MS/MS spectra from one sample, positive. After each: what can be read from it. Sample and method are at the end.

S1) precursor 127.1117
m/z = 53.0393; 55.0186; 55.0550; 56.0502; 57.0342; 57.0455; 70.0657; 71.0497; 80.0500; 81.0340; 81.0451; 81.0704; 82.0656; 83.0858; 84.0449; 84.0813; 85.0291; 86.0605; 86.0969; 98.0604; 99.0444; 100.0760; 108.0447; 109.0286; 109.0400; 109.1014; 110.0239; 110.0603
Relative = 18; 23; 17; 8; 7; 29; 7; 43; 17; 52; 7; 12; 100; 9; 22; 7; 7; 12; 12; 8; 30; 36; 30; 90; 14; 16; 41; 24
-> Precursor loses C4H8 to 71.0497. Low-mass fragments fit 109.1014 C8H13+, 86.0969 C5H12N+, 84.0813 C5H10N+, 83.0858 C6H11+, 82.0656 C5H8N+, 81.0704 C6H9+, 71.0497 C4H7O+, 70.0657 C4H8N+. Formula: undetermined. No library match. The spectrum may be mixed. RT 4.2 min. CE 30.

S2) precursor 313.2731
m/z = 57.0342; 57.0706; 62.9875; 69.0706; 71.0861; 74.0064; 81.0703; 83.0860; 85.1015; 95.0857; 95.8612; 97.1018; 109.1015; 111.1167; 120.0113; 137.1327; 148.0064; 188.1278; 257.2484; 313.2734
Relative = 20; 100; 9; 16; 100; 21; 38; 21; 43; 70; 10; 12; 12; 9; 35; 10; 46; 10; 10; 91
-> Likely the lipid MG 16:0 (C19H38O4, [M+H-H2O]+). Estimated probability 0.88. RT 3.4 min. CE 30.
Fragment ions: 57.0342 C3H5O+; 57.0706 C4H9+; 69.0706 C5H9+; 71.0861 C5H11+; 81.0703 C6H9+; 83.0860 C6H11+; 85.1015 C6H13+; 95.0857 C7H11+; 97.1018 C7H13+; 109.1015 C8H13+; 111.1167 C8H15+; 137.1327 C10H17+; 257.2484 C16H33O2+ (loss of C3H4O); 313.2734 C19H37O3+ precursor

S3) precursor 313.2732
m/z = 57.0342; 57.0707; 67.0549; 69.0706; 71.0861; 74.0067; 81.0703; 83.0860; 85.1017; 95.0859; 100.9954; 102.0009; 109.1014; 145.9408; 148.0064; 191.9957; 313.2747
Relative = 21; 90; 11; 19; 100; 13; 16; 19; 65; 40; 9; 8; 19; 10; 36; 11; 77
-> Likely the lipid MG 16:0 (C19H38O4, [M+H-H2O]+). Estimated probability 0.89. RT 3.8 min. CE 30.
Fragment ions: 57.0342 C3H5O+; 57.0707 C4H9+; 67.0549 C5H7+; 69.0706 C5H9+; 71.0861 C5H11+; 81.0703 C6H9+; 83.0860 C6H11+; 85.1017 C6H13+; 95.0859 C7H11+; 109.1014 C8H13+; 313.2747 C19H37O3+ precursor

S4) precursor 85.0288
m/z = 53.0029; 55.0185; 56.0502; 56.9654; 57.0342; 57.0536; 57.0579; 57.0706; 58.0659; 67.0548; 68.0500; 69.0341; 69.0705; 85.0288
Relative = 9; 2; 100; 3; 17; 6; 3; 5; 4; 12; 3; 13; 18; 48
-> Ion formula probably C4H5O2+. RT 3.4 min. CE 30.

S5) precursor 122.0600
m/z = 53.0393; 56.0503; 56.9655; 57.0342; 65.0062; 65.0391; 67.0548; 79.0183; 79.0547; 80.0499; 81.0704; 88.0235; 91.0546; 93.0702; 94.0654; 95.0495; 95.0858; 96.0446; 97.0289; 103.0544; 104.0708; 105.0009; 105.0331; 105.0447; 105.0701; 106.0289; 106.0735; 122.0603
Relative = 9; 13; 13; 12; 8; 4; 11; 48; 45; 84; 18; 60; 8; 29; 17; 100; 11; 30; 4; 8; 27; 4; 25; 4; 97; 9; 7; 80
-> Ion formula probably C7H8NO+. Estimated probability 0.81. The spectrum may be mixed. RT 4.1 min. CE 30.
Fragment ions: 53.0393 C4H5+ (loss of C3H3NO); 56.0503 C3H6N+ (loss of C4H2O); 57.0342 C3H5O+ (loss of C4H3N); 65.0391 C5H5+ (loss of C2H3NO); 67.0548 C5H7+ (loss of C2HNO); 79.0183 C5H3O+ (loss of C2H5N); 79.0547 C6H7+ (loss of HNCO); 80.0499 C5H6N+ (loss of C2H2O); 94.0654 C6H8N+ (loss of CO); 95.0495 C6H7O+ (loss of HCN); 96.0446 C5H6NO+ (loss of C2H2); 105.0331 C7H5O+ (loss of NH3); 106.0289 C6H4NO+ (loss of CH4); 122.0603 C7H8NO+ precursor

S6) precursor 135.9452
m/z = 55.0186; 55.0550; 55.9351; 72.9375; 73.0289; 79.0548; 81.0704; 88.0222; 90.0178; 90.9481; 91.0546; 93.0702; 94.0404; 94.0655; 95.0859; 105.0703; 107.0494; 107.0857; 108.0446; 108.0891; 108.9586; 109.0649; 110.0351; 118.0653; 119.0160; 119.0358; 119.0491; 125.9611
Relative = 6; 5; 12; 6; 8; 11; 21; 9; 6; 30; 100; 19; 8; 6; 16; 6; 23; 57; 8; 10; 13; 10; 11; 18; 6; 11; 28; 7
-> Formula: undetermined. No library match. The spectrum may be mixed. RT 3.4 min. CE 30.

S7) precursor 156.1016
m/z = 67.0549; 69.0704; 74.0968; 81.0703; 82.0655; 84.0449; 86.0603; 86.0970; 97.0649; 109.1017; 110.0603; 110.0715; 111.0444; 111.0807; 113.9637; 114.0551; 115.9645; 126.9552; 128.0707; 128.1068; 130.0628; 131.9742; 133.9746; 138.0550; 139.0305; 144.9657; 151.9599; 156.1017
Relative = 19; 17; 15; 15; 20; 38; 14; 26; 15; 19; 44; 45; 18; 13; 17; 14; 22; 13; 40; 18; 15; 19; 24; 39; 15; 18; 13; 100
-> Ion formula probably C8H14NO2+. Estimated probability 0.77. The spectrum may be mixed. RT 4.0 min. CE 30.
Fragment ions: 67.0549 C5H7+ (loss of C3H7NO2); 69.0704 C5H9+ (loss of C3H5NO2); 74.0968 C4H12N+ (loss of C4H2O2); 81.0703 C6H9+ (loss of C2H5NO2); 82.0655 C5H8N+ (loss of C3H6O2); 84.0449 C4H6NO+ (loss of C4H8O); 86.0603 C4H8NO+ (loss of C4H6O); 86.0970 C5H12N+ (loss of C3H2O2); 97.0649 C6H9O+ (loss of C2H5NO); 110.0603 C6H8NO+ (loss of C2H6O); 111.0444 C6H7O2+ (loss of C2H7N); 111.0807 C7H11O+ (loss of CH3NO); 114.0551 C5H8NO2+ (loss of C3H6); 128.0707 C6H10NO2+ (loss of C2H4); 128.1068 C7H14NO+ (loss of CO); 156.1017 C8H14NO2+ precursor

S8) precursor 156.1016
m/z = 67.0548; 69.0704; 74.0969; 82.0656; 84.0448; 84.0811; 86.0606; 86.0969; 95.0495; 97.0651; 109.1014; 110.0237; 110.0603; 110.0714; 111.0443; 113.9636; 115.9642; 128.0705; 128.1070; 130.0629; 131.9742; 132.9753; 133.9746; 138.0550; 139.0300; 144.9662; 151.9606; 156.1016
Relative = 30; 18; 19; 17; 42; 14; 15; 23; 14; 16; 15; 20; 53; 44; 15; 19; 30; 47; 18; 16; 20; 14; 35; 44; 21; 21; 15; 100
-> Ion formula probably C8H14NO2+. Estimated probability 0.77. The spectrum may be mixed. RT 3.4 min. CE 30.
Fragment ions: 67.0548 C5H7+ (loss of C3H7NO2); 69.0704 C5H9+ (loss of C3H5NO2); 74.0969 C4H12N+ (loss of C4H2O2); 82.0656 C5H8N+ (loss of C3H6O2); 84.0448 C4H6NO+ (loss of C4H8O); 84.0811 C5H10N+ (loss of C3H4O2); 86.0606 C4H8NO+ (loss of C4H6O); 86.0969 C5H12N+ (loss of C3H2O2); 95.0495 C6H7O+ (loss of C2H7NO); 97.0651 C6H9O+ (loss of C2H5NO); 110.0603 C6H8NO+ (loss of C2H6O); 111.0443 C6H7O2+ (loss of C2H7N); 128.0705 C6H10NO2+ (loss of C2H4); 128.1070 C7H14NO+ (loss of CO); 156.1016 C8H14NO2+ precursor

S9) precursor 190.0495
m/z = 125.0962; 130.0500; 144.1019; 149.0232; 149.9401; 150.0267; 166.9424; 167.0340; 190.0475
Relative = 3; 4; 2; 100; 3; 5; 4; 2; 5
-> Ion formula probably C10H8NO3+. Estimated probability 0.57. RT 3.8 min. CE 30.
Fragment ions: 149.0232 C8H5O3+ (loss of C2H3N)

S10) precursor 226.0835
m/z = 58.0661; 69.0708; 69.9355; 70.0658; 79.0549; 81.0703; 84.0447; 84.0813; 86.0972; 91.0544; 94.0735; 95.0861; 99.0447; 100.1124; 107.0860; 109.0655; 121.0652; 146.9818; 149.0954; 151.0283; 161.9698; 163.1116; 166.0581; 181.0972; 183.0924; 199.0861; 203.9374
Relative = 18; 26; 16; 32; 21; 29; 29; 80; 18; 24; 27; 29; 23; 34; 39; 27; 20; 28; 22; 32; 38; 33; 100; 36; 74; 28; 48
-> Low-mass fragments fit 121.0652 C8H9O+, 107.0860 C8H11+, 100.1124 C6H14N+, 99.0447 C5H7O2+, 95.0861 C7H11+, 91.0544 C7H7+, 84.0813 C5H10N+, 84.0447 C4H6NO+, 81.0703 C6H9+. Possible markers: 91.0544 (benzyl or tropylium), 84.0813 (lysine or pipecolate immonium), 84.0447 (glutamate or glutamine fragment). Formula: undetermined. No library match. RT 3.5 min. CE 30.

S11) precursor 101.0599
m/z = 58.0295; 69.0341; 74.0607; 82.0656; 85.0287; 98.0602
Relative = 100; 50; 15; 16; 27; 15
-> Ion C5H9O2+, likely [M+H]+ of C5H8O2; structure open. The spectrum may be mixed. RT 3.7 min. CE 30.

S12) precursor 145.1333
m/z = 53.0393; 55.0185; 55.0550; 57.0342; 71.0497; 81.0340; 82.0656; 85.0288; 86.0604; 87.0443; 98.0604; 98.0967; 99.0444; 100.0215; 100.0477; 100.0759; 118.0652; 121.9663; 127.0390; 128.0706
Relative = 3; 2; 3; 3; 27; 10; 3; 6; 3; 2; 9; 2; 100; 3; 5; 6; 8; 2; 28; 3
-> Ion formula probably C7H17N2O+. Another ion of the same compound would help confirm this. Some main peaks are unassigned, so the spectrum may be mixed. The spectrum may be mixed. RT 4.2 min. CE 30.

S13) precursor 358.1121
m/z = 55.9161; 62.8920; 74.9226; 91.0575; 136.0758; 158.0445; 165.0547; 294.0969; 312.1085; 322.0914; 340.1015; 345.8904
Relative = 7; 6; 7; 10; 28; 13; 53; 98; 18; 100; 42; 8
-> Ion C15H20NO9+, likely [M+H]+ of C15H19NO9; structure open. Class: Carboxylic acids and derivatives. Estimated probability 0.97. RT 4.1 min. CE 30.
Candidates for C15H19NO9 [M+H]+, with the chance of each: 16% O=C(O)C(Cc1ccc(O)cc1)NC(=O)C1OC(O)C(O)C(O)C1O (in silico); 84% not listed
Fragment ions: 136.0758 C8H10NO+; 158.0445 C6H8NO4+; 165.0547 C9H9O3+; 294.0969 C14H16NO6+ (loss of CH2O2 + H2O); 312.1085 C14H18NO7+ (loss of CH2O2)

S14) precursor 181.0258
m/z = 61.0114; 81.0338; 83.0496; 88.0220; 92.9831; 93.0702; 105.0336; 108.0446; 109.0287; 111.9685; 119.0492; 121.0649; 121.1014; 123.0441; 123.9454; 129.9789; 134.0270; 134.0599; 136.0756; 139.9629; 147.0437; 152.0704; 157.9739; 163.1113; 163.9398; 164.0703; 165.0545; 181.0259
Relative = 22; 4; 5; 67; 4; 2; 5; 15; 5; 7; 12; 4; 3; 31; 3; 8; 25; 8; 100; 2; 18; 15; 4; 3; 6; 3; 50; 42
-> Low-mass fragments fit 109.0287 C6H5O2+, 83.0496 C5H7O+. Formula: undetermined. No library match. The spectrum may be mixed. RT 3.8 min. CE 30.

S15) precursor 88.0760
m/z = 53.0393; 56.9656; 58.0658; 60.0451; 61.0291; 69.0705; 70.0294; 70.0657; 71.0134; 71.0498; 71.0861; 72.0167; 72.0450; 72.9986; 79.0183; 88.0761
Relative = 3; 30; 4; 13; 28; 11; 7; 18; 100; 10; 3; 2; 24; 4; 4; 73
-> Low-mass fragments fit 72.0450 C3H6NO+, 71.0498 C4H7O+, 70.0657 C4H8N+. Possible markers: 70.0657 (proline immonium). Formula: undetermined. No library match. The spectrum may be mixed. RT 4.2 min. CE 30.

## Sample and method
Species: Mus musculus
Instrument: Thermo Q Exactive Orbitrap
Treatment: unilateral ischemia-reperfusion (UIR)
Strain: C57BL/6
Time: day 21 after surgery
Material: kidney
Method: positive mode
Sample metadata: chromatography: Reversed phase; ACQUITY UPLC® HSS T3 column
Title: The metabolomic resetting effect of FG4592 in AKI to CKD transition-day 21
